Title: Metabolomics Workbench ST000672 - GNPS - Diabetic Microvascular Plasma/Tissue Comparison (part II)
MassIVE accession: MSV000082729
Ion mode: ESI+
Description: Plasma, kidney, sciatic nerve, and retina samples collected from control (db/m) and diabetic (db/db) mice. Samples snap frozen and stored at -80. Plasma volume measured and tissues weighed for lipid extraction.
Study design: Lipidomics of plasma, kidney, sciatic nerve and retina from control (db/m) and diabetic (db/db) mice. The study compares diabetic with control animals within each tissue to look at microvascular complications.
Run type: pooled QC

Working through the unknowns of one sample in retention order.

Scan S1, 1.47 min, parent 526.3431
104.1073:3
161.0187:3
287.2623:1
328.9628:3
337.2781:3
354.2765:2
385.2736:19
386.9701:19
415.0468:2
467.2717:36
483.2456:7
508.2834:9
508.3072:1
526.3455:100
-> Losses from the precursor: C3H9N to 467.2717. By mass alone: 104.1073 C5H14NO+.

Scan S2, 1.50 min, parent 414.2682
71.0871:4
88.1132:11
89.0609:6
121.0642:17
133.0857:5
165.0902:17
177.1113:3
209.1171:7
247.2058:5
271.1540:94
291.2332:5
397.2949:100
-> By mass alone: 89.0609 C4H9O2+, 88.1132 C5H14N+.

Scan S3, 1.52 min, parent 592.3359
104.1072:3 = C5H14NO+
146.9794:2
387.2908:2
409.2638:2
533.2615:42 = C27H43NaO7P+
575.4131:5
592.3343:100 = C30H52NNaO7P+ precursor
-> Likely the lipid LPC 22:5 (C30H52NO7P, [M+Na]+). Confidence 0.72.

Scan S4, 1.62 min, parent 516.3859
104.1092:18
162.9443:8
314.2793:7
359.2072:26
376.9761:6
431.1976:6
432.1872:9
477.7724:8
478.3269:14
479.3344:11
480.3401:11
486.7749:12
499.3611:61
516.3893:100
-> Best ion formula, uncertain: C28H54NO7+. A better scan would help confirm this.

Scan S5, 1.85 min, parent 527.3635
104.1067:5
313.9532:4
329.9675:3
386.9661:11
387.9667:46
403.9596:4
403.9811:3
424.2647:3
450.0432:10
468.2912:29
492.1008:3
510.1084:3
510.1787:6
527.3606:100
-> Losses from the precursor: C3H9N to 468.2912. By mass alone: 104.1067 C5H14NO+.

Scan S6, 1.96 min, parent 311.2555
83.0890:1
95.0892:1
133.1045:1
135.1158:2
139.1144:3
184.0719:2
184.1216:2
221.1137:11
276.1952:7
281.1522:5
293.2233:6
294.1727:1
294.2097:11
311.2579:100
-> Best ion formula, uncertain: C19H35O3+. The call may need more than this one scan.

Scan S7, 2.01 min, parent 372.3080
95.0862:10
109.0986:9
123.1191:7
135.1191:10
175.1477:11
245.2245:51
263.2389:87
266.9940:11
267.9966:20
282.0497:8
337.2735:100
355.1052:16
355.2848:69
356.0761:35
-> Candidate ion formulas, none certain: C21H42NO4+ (score 0.51, explains 43%). If right, neutral C21H38O4, [M+NH4]+. If C21H42NO4+: fragment formulas: 355.2848 C21H39O4+, 337.2735 C21H37O3+, 263.2389 C18H31O+, 175.1477 C13H19+, 95.0862 C7H11+. Losses from the precursor: H2O + NH3 to 337.2735.

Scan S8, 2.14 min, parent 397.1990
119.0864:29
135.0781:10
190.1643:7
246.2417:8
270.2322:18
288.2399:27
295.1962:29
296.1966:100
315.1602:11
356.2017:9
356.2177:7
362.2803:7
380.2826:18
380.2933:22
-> Best ion formula, uncertain: C22H30NaO5+.

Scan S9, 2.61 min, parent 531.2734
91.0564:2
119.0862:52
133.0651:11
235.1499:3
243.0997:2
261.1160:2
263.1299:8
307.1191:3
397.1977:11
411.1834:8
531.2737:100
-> Candidate ion formulas, none certain: C25H43N2O8S+ (score 0.13, explains 84%). By mass alone: 119.0862 C9H11+.

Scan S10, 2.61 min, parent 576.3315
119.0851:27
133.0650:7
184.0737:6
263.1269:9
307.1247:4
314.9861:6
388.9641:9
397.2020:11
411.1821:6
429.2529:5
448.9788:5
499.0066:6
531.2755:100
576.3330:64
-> Losses from the precursor: C2H7N to 531.2755. By mass alone: 119.0851 C9H11+.

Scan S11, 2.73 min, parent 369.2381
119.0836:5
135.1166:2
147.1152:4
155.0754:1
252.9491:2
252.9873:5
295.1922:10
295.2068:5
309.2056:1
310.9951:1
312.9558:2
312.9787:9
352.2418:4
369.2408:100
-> By mass alone: 135.1166 C10H15+.

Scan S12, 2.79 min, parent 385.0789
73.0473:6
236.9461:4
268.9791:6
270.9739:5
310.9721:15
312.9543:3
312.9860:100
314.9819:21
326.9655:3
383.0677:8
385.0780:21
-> Likely inorganic or metal-containing ion. Confidence 0.80.

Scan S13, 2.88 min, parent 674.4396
184.0731:26 = C5H15NO4P+
323.1865:5 = C18H27O5+
460.9579:11
475.0093:4
506.9915:3
520.9488:6
527.3048:7 = C27H46NO7P+•
545.2943:3
545.3210:3
549.0258:4
554.2495:3
587.0469:4
657.4182:5 = C35H62O9P+
674.4417:100 = C35H65NO9P+ precursor
-> A weak lead: PS 29:1, C35H66NO10P, [M+H-H2O]+. Confidence 0.61.

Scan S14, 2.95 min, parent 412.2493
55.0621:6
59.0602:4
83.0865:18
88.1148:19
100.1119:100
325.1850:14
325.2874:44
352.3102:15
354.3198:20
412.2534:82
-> By mass alone: 100.1119 C6H14N+, 83.0865 C6H11+.

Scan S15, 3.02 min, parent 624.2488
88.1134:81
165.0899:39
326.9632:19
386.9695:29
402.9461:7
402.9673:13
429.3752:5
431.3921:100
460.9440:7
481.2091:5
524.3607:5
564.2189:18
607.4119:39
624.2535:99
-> Best ion formula, uncertain: C26H42NO16+.

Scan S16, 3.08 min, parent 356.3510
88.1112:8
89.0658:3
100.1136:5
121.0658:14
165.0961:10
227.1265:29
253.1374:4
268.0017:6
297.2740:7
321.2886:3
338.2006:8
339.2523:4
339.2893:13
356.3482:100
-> By mass alone: 121.0658 C8H9O+, 88.1112 C5H14N+.

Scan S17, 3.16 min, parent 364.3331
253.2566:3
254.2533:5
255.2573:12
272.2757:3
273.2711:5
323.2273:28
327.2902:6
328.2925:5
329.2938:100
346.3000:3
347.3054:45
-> Best ion formula, uncertain: C20H47NO2P+. This ion alone may not settle the call.

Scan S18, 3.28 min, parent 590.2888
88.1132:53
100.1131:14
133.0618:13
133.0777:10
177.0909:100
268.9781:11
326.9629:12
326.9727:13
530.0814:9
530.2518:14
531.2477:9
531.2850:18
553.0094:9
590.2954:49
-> By mass alone: 100.1131 C6H14N+, 88.1132 C5H14N+.

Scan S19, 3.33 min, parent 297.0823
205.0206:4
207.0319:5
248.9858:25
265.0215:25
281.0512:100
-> Likely siloxane background ion. Confidence 0.95.

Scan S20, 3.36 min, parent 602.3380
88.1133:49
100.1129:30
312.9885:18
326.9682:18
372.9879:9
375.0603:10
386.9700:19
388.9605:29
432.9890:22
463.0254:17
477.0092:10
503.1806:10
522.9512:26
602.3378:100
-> By mass alone: 100.1129 C6H14N+, 88.1133 C5H14N+.

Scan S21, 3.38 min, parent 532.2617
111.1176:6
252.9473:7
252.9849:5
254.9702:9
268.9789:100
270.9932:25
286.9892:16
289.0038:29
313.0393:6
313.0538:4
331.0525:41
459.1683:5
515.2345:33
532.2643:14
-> Losses from the precursor: NH3 to 515.2345. By mass alone: 111.1176 C8H15+.

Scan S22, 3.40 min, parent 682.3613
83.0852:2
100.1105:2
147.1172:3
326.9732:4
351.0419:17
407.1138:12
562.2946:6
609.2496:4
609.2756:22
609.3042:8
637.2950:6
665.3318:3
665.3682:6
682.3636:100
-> By mass alone: 147.1172 C11H15+, 83.0852 C6H11+.

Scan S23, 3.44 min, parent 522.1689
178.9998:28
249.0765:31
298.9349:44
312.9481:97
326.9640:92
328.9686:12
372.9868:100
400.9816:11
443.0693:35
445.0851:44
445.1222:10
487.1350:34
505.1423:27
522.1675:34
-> Losses from the precursor: NH3 to 505.1423, H2O + NH3 to 487.1350.

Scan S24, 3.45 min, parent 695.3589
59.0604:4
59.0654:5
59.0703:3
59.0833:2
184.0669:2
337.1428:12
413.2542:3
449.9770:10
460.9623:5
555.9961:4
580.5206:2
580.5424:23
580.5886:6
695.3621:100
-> Best ion formula, uncertain: C35H57N2O8P2+. This ion alone may not settle the call.

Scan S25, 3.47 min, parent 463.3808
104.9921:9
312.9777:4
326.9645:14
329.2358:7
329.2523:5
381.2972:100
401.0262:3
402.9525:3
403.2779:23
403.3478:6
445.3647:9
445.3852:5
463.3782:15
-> Best ion formula, uncertain: C29H51O4+. A better scan would help confirm this.

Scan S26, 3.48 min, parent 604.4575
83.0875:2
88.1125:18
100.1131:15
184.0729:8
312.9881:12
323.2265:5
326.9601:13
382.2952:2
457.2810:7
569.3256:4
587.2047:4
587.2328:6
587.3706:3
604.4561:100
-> By mass alone: 100.1131 C6H14N+, 88.1125 C5H14N+.

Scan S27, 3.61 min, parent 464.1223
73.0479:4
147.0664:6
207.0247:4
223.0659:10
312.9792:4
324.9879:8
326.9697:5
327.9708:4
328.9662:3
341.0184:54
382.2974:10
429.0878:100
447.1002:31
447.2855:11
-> Likely siloxane background ion. Confidence 0.95.

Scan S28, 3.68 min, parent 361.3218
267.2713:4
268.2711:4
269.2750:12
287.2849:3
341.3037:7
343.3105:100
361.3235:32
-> Ion formula C21H43O4+; adduct and structure open. The selected precursor is its M+2 isotope peak.

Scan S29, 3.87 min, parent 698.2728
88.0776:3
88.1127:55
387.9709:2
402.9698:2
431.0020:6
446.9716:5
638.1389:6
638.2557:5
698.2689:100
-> Candidate ion formulas, none certain: C25H48NO21+ (score 0.15, explains 66%). By mass alone: 88.1127 C5H14N+.
